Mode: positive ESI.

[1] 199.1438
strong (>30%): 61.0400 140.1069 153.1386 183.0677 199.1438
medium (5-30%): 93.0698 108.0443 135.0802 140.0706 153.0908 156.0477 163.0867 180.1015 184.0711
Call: Precursor loses CH2O2 to 153.1386, C3H9N to 140.0706. Likely formula C10H18N2O2 ([M+H]+, ion C10H19N2O2+). (p = 0.74). Observed at 1.1 min.

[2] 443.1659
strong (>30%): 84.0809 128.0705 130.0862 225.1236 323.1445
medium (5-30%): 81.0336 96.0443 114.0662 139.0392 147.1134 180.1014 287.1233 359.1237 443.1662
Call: Candidate ion formulas, none certain: C19H27N2O10+ (94% of fragment height). Top candidate: [M+H]+ of C19H26N2O10. Assuming C19H27N2O10+: peaks explained: 323.1445 C12H23N2O8+, 225.1236 C11H17N2O3+, 130.0862 C6H12NO2+, 128.0705 C6H10NO2+, 96.0443 C5H6NO+, 84.0809 C5H10N+. Observed at 1.1 min.

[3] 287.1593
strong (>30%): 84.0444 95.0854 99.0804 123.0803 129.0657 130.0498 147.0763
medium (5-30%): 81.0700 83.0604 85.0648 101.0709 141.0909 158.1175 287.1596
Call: Precursor loses C5H7NO3 to 158.1175. Fragments: 147.0763 C5H11N2O3+, 130.0498 C5H8NO3+, 129.0657 C5H9N2O2+, 123.0803 C8H11O+, 99.0804 C6H11O+, 84.0444 C4H6NO+. Likely formula C13H22N2O5 ([M+H]+, ion C13H23N2O5+). Class: Carboxylic acids and derivatives. (p = 0.82). Observed at 1.2 min.

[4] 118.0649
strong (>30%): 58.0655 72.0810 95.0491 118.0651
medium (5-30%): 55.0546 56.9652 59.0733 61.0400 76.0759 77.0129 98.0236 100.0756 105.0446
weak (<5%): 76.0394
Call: Ion formula probably C8H8N+. Observed at 1.2 min.

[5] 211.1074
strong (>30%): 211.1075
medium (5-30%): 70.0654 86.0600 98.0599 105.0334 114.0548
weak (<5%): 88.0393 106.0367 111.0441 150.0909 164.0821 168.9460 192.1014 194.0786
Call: Fragments: 114.0548 C5H8NO2+, 105.0334 C7H5O+, 86.0600 C4H8NO+, 70.0654 C4H8N+. [M+H]+ of C10H14N2O3; a weak lead is Cyclic-Pro-hyp, O=C1C2CC(O)CN2C(=O)C2CCCN12 or something close to it. Class: Carboxylic acids and derivatives. (p = 0.59). Observed at 1.0 min.
Possible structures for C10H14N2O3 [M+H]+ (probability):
Cyclic-Pro-hyp, O=C1C2CC(O)CN2C(=O)C2CCCN12, p=59%
other, p=41%

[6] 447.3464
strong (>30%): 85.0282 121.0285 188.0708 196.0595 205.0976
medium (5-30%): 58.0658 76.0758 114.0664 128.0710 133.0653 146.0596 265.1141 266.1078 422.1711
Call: Low-mass fragments fit 85.0282 C4H5O2+, 76.0758 C3H10NO+, 58.0658 C3H8N+. Observed at 1.0 min.

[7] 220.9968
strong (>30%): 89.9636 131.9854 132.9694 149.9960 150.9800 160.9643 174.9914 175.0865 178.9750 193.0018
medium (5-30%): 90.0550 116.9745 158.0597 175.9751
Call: Likely inorganic or metal-containing ion. (p = 0.80). Observed at 1.0 min.

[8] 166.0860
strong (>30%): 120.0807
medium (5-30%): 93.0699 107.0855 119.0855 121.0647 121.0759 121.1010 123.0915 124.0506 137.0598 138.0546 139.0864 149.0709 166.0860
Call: Precursor loses CH2O2 to 120.0807. Main product ions: 120.0807 C8H10N+, 107.0855 C8H11+. Likely formula C9H11NO2 ([M+H]+, ion C9H12NO2+). (p = 0.78). Observed at 1.1 min.
Possible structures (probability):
Phenylalanine, NC(Cc1ccccc1)C(=O)O as [M+H]+, p=7%
Cinnamic acid, O=C(O)C=Cc1ccccc1 as [M+NH4]+, p=5%
other, p=88%

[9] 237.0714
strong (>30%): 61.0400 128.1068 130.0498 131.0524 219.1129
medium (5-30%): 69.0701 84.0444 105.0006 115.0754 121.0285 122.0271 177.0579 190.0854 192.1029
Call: Precursor loses C6H8O6 to 61.0400. Low-mass fragments fit 130.0498 C5H8NO3+, 115.0754 C6H11O2+, 69.0701 C5H9+. Observed at 0.9 min.

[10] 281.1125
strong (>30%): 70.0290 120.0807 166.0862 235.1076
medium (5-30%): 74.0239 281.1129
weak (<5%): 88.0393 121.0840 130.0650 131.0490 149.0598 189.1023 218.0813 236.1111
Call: Precursor loses CH2O2 to 235.1076. Assigned ions: 235.1076 C12H15N2O3+, 166.0862 C9H12NO2+, 120.0807 C8H10N+, 70.0290 C3H4NO+. Tentatively beta-aspartyl-phenylalanine, NC(CC(=O)NC(Cc1ccccc1)C(=O)O)C(=O)O (C13H16N2O5, [M+H]+). (p = 0.62). Observed at 1.0 min.
Possible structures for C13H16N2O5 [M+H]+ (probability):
beta-aspartyl-phenylalanine, NC(CC(=O)NC(Cc1ccccc1)C(=O)O)C(=O)O, p=62%
Asp-Phe, NC(CC(=O)O)C(=O)NC(Cc1ccccc1)C(=O)O, p=5%
other, p=33%

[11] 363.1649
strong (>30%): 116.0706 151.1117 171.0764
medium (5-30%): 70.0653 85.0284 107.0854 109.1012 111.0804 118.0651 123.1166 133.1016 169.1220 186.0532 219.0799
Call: Low-mass fragments fit 171.0764 C7H11N2O3+, 151.1117 C10H15O+, 116.0706 C5H10NO2+. Observed at 1.2 min.

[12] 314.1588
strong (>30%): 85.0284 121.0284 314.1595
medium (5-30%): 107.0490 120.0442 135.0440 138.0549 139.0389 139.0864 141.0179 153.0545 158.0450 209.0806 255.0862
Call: Precursor loses C3H9N to 255.0862. Assigned ions: 139.0389 C7H7O3+, 121.0284 C7H5O2+, 85.0284 C4H5O2+. Likely formula C15H23NO6 ([M+H]+, ion C15H24NO6+). (p = 0.82). Observed at 1.0 min.

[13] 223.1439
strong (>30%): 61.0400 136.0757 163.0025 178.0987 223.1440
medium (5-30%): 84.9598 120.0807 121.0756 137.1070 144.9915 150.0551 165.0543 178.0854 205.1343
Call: Precursor loses H2O to 205.1343, C2H7N to 178.0854. Fragment formulas: 205.1343 C12H17N2O+, 136.0757 C8H10NO+. Ion formula probably C12H19N2O2+. (p = 0.86). Observed at 1.1 min.

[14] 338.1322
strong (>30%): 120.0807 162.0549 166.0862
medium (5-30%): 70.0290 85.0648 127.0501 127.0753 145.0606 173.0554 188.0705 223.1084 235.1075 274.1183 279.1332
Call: [M+H]+ of C15H19N3O6; a weak lead is Asp-Gly-Phe, NC(CC(=O)O)C(=O)NCC(=O)NC(Cc1ccccc1)C(=O)O or something close to it. (p = 0.51). Observed at 0.9 min.
Possible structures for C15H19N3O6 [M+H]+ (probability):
Asp-Gly-Phe, NC(CC(=O)O)C(=O)NCC(=O)NC(Cc1ccccc1)C(=O)O, p=22%
other, p=78%

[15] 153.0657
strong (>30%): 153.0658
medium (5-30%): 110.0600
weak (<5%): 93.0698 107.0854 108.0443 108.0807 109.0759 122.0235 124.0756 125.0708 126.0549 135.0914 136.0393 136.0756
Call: Precursor loses NH3 to 136.0393, HCN to 126.0549, CO to 125.0708, HNCO to 110.0600. [M+H]+ of C7H8N2O2; a weak lead is N1-Methyl-2-pyridone-5-carboxamide, Cn1cc(C(N)=O)ccc1=O or something close to it. (p = 0.69). Observed at 1.1 min.
Possible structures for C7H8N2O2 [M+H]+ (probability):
N1-Methyl-2-pyridone-5-carboxamide, Cn1cc(C(N)=O)ccc1=O, p=33%
other, p=67%

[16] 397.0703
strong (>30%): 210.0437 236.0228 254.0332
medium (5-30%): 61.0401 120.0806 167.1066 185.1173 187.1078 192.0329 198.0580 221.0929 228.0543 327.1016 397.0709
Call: Low-mass fragments fit 120.0806 C8H10N+. Candidate ion formulas, none certain: C16H17N2O8S+ (91% of fragment height). Observed at 1.2 min.

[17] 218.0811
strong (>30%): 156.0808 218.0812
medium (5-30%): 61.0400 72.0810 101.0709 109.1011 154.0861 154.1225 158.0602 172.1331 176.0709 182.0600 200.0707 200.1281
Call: Precursor loses H2O to 200.0707, 2 H2O to 182.0600. Likely formula C12H11NO3 ([M+H]+, ion C12H12NO3+). (p = 0.76). Observed at 1.1 min.

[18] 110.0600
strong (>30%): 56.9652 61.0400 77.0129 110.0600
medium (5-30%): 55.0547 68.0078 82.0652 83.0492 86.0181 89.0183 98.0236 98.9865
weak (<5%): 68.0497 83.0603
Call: Precursor loses HCN to 83.0492. Assigned ions: 83.0492 C5H7O+, 82.0652 C5H8N+. Ion formula probably C6H8NO+. May be an in-source fragment. Some main peaks are unassigned, so the spectrum may be mixed. Observed at 1.1 min.

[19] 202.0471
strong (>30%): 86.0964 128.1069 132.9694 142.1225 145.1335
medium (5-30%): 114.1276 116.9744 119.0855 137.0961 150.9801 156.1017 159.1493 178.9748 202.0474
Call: Ion formula probably C9H9NNaO3+. Another ion of the same compound would help confirm this. Some main peaks are unassigned, so the spectrum may be mixed. Observed at 1.2 min.

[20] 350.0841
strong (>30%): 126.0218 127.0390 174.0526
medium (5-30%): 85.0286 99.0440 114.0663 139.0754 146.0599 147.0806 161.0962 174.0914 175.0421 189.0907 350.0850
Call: Precursor loses C6H8O6 to 174.0526. [M+Na]+ of C14H17NO8; a weak lead is Acetaminophen glucuronide, CC(=O)Nc1ccc(OC2OC(C(=O)O)C(O)C(O)C2O)cc1 or something close to it. (p = 0.54). Observed at 1.2 min.
Possible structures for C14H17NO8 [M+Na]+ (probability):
Acetaminophen glucuronide, CC(=O)Nc1ccc(OC2OC(C(=O)O)C(O)C(O)C2O)cc1, p=54%
other, p=46%

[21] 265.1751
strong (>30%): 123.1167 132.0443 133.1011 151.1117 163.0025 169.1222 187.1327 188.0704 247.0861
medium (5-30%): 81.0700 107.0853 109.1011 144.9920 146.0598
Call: Low-mass fragments fit 133.1011 C10H13+, 109.1011 C8H13+, 81.0700 C6H9+. Candidate ion formulas, none certain: C11H25N2O5+ (71% of fragment height). Observed at 1.0 min.

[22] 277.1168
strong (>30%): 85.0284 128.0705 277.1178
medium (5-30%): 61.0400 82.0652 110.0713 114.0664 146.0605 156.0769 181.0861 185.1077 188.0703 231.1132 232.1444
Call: Ion formula probably C14H17N2O4+. (p = 0.83). Observed at 1.1 min.

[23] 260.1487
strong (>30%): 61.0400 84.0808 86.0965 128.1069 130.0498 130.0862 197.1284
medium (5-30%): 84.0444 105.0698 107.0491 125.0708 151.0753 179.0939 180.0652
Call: Precursor loses C5H8O4 to 128.1069. Assigned ions: 130.0862 C6H12NO2+, 130.0498 C5H8NO3+, 128.1069 C7H14NO+, 86.0965 C5H12N+, 84.0808 C5H10N+, 84.0444 C4H6NO+. Ion formula probably C12H22NO5+. (p = 0.56). Observed at 1.1 min.

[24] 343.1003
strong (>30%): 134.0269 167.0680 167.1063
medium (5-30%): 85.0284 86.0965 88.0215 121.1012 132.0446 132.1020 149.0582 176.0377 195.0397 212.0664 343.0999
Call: Precursor loses C6H8O6 to 167.0680. Low-mass fragments fit 121.1012 C9H13+, 86.0965 C5H12N+, 85.0284 C4H5O2+. Often a marker: 86.0965 (leucine or isoleucine immonium); isomers are possible. Candidate ion formulas, none certain: C14H14F3N4O3+ (84% of fragment height). Observed at 1.1 min.

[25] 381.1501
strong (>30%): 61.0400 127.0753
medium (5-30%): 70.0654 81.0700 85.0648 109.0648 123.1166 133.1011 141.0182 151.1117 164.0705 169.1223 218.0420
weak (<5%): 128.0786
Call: Candidate ion formulas, none certain: C14H25N2O10+ (97% of fragment height). Top candidate: [M+H]+ of C14H24N2O10. Assuming C14H25N2O10+: peaks explained: 127.0753 C7H11O2+, 85.0648 C5H9O+, 70.0654 C4H8N+. Observed at 1.0 min.

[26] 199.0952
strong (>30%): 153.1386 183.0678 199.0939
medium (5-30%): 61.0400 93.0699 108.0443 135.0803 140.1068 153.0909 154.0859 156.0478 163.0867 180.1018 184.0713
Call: Precursor loses CH2O2 + H2O to 135.0803. The ion is C10H15O4+. This scan alone may not settle the call. Observed at 1.0 min.

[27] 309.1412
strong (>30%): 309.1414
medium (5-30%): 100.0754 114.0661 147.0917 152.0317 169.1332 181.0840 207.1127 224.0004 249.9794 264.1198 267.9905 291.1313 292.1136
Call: Precursor loses H2O to 291.1313, CH3NO to 264.1198. Peaks explained: 264.1198 C12H19NNaO4+, 181.0840 C8H14NaO3+, 169.1332 C9H17N2O+, 152.0317 C5H7NNaO3+, 147.0917 C9H11N2+, 100.0754 C5H10NO+. Likely formula C13H22N2O5 ([M+Na]+, ion C13H22N2NaO5+). (p = 0.73). Observed at 1.0 min.

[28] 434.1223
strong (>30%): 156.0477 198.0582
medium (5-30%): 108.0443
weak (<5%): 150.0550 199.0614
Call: Ion formula probably C16H24N3O9S+. (p = 0.57). Observed at 1.1 min.

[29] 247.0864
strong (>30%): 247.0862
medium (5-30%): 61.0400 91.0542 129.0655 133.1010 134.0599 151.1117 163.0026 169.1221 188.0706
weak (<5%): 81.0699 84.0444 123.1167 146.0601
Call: Ion formula probably C16H11N2O+. Another ion of the same compound would help confirm this. Observed at 1.0 min.

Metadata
Species: Homo sapiens
Instrument: Q Exactive
Run details: method: C18 RP-UHPLC, positive mode, Q Exactive; material: urine; clinical group: type 1 diabetes, overweight
Study: IIN - Seed Urine Data
Tags: Urine, Diabetes, Human
Accession: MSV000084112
